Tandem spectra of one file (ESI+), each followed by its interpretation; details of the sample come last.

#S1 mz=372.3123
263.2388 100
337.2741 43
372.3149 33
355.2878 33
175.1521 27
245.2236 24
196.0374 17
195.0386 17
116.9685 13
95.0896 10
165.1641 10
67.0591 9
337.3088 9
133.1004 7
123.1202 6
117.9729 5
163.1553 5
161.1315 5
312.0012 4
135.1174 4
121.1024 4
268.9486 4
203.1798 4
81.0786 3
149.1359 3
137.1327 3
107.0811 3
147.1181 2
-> Best ion formula, uncertain: C21H42NO4+. This scan alone may not settle the call. Observed at 140 s.

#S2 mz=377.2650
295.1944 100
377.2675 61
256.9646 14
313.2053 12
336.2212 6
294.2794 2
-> Composition C21H38NaO4+; not identified further. Another ion of the same compound would help confirm this. Some main peaks are unassigned, so the spectrum may be mixed. Observed at 140 s.

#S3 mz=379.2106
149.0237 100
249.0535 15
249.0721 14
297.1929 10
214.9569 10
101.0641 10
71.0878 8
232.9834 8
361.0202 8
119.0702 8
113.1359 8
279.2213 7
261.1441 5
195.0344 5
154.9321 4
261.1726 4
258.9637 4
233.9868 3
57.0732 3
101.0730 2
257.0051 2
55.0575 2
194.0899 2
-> Best ion formula, uncertain: C21H31O6+. Another ion of the same compound would help confirm this. Confidence 0.74. Observed at 140 s.
Assigned peaks: 149.0237 C8H5O3+; 119.0702 C5H11O3+

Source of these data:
Organism listed for the study: Homo sapiens/Rattus norvegicus
Study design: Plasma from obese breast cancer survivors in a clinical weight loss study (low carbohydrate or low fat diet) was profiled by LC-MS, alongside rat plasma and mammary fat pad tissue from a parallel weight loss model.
Method: QTOF positive mode
Title: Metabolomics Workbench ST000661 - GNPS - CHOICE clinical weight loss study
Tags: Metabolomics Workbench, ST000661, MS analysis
